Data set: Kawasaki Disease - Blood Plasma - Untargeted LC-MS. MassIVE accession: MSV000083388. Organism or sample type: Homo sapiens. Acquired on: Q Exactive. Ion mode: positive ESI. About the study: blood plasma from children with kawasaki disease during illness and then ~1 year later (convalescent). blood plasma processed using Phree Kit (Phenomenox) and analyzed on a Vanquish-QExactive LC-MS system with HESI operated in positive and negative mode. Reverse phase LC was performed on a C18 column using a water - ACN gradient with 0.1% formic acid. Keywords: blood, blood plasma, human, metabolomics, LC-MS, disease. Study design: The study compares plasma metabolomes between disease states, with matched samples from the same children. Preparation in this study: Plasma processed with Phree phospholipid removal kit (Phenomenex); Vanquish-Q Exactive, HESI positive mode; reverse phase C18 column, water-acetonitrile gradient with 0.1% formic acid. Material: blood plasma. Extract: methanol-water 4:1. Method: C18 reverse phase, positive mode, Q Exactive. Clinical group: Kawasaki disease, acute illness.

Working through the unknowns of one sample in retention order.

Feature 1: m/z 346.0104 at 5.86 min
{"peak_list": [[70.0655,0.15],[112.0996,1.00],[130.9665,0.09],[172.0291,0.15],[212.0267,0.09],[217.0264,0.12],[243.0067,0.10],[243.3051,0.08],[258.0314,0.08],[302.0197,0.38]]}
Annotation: Neutral losses: CO2 to 302.0197. Small ions: 70.0655 C4H8N+.

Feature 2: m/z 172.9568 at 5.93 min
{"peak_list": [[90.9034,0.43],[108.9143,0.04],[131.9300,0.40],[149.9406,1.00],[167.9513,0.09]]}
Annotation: Reads as inorganic or metal-containing ion. (p = 0.80)

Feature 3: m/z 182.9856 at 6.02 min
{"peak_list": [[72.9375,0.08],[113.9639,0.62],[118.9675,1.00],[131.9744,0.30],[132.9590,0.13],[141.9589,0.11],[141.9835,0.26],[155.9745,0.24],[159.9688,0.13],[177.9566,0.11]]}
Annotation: Reads as inorganic or metal-containing ion. (p = 0.80)

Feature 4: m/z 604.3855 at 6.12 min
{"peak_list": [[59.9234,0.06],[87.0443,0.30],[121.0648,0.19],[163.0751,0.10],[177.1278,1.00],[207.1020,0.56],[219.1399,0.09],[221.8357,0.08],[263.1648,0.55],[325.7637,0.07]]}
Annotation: Likely Cc1cc(CCC(=O)OCCOCCOCCOC(=O)CCc2cc(C)c(O)c(C(C)(C)C)c2)cc(C(C)(C)C)c1O (C34H50O8, [M+NH4]+). Likely class: Benzene and substituted derivatives. (p = 0.84).
Structure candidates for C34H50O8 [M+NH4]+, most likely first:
0.84 Cc1cc(CCC(=O)OCCOCCOCCOC(=O)CCc2cc(C)c(O)c(C(C)(C)C)c2)cc(C(C)(C)C)c1O
0.16 something else
Peak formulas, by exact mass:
87.0443: C4H7O2+
121.0648: C8H9O+
163.0751: C10H11O2+
177.1278: C12H17O+
207.1020: C12H15O3+
263.1648: C16H23O3+

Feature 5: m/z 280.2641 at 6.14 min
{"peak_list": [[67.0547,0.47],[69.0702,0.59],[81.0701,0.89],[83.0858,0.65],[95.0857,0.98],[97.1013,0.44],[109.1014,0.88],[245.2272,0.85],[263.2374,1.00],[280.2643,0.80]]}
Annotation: Tentatively the lipid FA 18:2 amide (C18H33NO, [M+H]+). (p = 0.66).
Peak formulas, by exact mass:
67.0547: C5H7+
69.0702: C5H9+
81.0701: C6H9+ (loss of C12H25NO)
83.0858: C6H11+ (loss of C12H23NO)
95.0857: C7H11+ (loss of C11H23NO)
97.1013: C7H13+ (loss of C11H21NO)
109.1014: C8H13+ (loss of C10H21NO)
245.2272: C18H29+ (loss of H2O + NH3)
263.2374: C18H31O+ (loss of NH3)
280.2643: C18H34NO+ (precursor)

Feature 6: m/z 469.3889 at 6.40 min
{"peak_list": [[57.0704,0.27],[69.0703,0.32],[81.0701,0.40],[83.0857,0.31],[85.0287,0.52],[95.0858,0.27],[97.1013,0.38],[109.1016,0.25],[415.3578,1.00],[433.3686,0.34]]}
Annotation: Best ion formula, uncertain: C28H53O5+. Another ion of the same compound would help confirm this. (p = 0.72).
Peak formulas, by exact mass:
57.0704: C4H9+
69.0703: C5H9+
81.0701: C6H9+
83.0857: C6H11+
85.0287: C4H5O2+
95.0858: C7H11+
97.1013: C7H13+
109.1016: C8H13+
415.3578: C28H47O2+ (loss of 3 H2O)
433.3686: C28H49O3+ (loss of 2 H2O)

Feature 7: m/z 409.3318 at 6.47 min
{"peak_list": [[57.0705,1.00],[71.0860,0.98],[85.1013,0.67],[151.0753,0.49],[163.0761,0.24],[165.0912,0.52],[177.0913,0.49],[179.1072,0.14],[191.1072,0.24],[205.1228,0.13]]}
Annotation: Tentative formulas, best first: C25H45O4+, score 0.79. Assuming C25H45O4+: peaks explained: 205.1228 C13H17O2+, 191.1072 C12H15O2+, 179.1072 C11H15O2+, 177.0913 C11H13O2+, 165.0912 C10H13O2+, 163.0761 C10H11O2+, 151.0753 C9H11O2+, 85.1013 C6H13+, 71.0860 C5H11+, 57.0705 C4H9+.

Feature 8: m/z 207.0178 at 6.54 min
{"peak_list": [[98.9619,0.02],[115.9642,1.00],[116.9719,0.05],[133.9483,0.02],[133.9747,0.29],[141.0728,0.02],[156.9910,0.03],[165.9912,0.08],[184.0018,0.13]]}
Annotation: Reads as inorganic or metal-containing ion. (p = 0.80)

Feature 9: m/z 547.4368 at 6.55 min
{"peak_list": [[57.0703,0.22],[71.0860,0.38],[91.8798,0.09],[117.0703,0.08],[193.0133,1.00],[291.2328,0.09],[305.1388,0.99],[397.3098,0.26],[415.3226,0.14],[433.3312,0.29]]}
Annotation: Best ion formula, uncertain: C34H59O5+.

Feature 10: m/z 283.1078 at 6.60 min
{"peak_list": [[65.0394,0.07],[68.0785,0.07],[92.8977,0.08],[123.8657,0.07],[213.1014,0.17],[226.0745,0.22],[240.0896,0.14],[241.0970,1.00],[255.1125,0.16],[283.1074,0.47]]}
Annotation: Best ion formula, uncertain: C16H15N2O3+. This spectrum alone may not be enough to confirm it. (p = 0.80).
Peak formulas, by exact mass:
65.0394: C5H5+
213.1014: C13H13N2O+ (loss of C3H2O2)
226.0745: C13H10N2O2+•
240.0896: C14H12N2O2+•
241.0970: C14H13N2O2+ (loss of C2H2O)
255.1125: C15H15N2O2+ (loss of CO)
283.1074: C16H15N2O3+ (precursor)

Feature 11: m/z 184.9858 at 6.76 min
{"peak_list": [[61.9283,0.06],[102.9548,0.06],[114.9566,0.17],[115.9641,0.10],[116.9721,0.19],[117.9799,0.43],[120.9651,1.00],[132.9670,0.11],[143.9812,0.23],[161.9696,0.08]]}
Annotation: Reads as inorganic or metal-containing ion. This scan alone may not settle the call. (p = 0.78)
